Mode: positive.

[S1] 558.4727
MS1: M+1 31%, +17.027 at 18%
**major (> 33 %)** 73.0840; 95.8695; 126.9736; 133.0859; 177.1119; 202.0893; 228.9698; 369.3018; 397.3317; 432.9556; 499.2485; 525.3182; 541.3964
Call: Best ion formula, uncertain: C32H64NO6+. Eluted at 384 s. Collision energy 23.

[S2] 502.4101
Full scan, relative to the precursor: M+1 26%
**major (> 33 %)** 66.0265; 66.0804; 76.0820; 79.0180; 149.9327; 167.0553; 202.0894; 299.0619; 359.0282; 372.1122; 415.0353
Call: Likely siloxane background ion. This scan alone may not settle the call. Estimated probability 0.93. Eluted at 385 s. Collision energy 23.

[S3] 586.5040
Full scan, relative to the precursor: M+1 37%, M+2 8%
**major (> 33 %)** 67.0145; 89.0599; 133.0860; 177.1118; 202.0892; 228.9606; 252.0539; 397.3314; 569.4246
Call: Best ion formula, uncertain: C34H68NO6+. Eluted at 383 s. Collision energy 23.

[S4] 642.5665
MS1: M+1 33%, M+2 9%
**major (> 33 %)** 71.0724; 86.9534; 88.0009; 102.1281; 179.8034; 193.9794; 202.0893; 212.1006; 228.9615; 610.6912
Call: Best ion formula, uncertain: C38H76NO6+. This scan alone may not settle the call. Much of the strong signal is not assigned to this ion. Eluted at 380 s. Collision energy 23.

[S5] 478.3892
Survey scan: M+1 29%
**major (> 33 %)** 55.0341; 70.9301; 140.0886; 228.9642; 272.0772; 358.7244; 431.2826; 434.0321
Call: Best ion formula, uncertain: C29H52NO4+. This scan alone may not settle the call. Much of the strong signal is not assigned to this ion. Eluted at 381 s. Collision energy 23.

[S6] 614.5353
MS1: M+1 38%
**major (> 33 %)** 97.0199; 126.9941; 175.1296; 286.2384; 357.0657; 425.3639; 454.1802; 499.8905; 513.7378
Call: Best ion formula, uncertain: C36H72NO6+. Much of the strong signal is not assigned to this ion. Eluted at 378 s. Collision energy 23.

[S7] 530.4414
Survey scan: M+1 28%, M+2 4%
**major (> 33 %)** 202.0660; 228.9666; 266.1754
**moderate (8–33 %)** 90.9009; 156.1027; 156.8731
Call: Best ion formula, uncertain: C30H60NO6+. This scan alone may not settle the call. Eluted at 383 s. Collision energy 23.

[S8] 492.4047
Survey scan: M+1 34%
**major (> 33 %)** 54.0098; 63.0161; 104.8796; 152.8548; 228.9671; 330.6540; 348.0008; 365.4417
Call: Best ion formula, uncertain: C30H54NO4+. This scan alone may not settle the call. Much of the strong signal is not assigned to this ion. Eluted at 383 s. Collision energy 23.

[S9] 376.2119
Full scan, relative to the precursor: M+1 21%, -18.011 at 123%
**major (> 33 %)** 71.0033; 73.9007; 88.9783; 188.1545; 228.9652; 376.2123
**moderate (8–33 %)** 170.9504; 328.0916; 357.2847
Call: Best ion formula, uncertain: C21H30NO5+. This ion alone may not settle the call. Much of the strong signal is not assigned to this ion. Eluted at 387 s. Collision energy 23.

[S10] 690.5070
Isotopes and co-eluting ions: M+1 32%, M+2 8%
**major (> 33 %)** 184.0733 [C5H15NO4P+]
**moderate (8–33 %)** 690.5060 [C37H73NO8P+ precursor]
Call: Likely formula C37H72NO8P ([M+H]+, ion C37H73NO8P+). Class: Glycerophospholipids. Estimated probability 0.82. Eluted at 382 s. Collision energy 23.

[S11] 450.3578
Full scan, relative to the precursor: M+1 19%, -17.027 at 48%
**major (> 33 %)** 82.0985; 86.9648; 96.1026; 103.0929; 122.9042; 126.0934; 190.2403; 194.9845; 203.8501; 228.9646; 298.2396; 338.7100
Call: Best ion formula, uncertain: C27H48NO4+. This scan alone may not settle the call. Much of the strong signal is not assigned to this ion. Eluted at 379 s. Collision energy 23.

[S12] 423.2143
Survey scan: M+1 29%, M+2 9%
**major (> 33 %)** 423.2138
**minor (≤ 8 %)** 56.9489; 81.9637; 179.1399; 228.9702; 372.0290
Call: Best ion formula, uncertain: C24H32NaO5+. This ion alone may not settle the call. Eluted at 378 s. Collision energy 23.

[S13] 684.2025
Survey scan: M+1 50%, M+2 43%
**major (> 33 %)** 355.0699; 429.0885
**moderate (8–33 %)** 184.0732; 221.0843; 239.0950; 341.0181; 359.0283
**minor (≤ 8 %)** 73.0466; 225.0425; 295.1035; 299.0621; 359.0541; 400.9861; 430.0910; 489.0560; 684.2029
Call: Likely siloxane background ion. Estimated probability 0.95. Eluted at 380 s. Collision energy 23.

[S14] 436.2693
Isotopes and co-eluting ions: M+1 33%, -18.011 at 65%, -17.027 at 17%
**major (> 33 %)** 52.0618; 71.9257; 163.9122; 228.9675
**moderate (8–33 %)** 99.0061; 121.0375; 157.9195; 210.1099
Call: Best ion formula, uncertain: C24H38NO6+. This ion alone may not settle the call. Much of the strong signal is not assigned to this ion. Eluted at 378 s. Collision energy 23.

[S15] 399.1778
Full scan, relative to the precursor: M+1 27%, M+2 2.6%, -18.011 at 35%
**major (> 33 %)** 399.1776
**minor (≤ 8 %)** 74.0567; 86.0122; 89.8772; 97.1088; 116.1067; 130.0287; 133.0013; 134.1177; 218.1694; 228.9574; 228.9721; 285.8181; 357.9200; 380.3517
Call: Not annotated. Eluted at 385 s. Collision energy 23.

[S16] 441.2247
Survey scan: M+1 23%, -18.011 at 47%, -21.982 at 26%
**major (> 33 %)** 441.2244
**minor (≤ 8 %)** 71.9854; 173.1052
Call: Best ion formula, uncertain: C24H34NaO6+. This scan alone may not settle the call. Eluted at 385 s. Collision energy 23.

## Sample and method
Organism or sample type: Homo sapiens
MS platform: Thermo Orbitrap Exploris 240
Study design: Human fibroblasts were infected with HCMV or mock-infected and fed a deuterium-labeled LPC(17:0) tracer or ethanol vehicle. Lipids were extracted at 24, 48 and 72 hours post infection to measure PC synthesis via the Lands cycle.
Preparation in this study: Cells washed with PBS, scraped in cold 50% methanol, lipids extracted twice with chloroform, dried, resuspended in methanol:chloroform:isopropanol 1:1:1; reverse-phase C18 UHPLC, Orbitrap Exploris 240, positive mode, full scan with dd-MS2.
Run details: treatment: mock infection; time: 48 hours post infection; strain: HFF-hTERT fibroblasts; material: cultured fibroblast cells
Dataset: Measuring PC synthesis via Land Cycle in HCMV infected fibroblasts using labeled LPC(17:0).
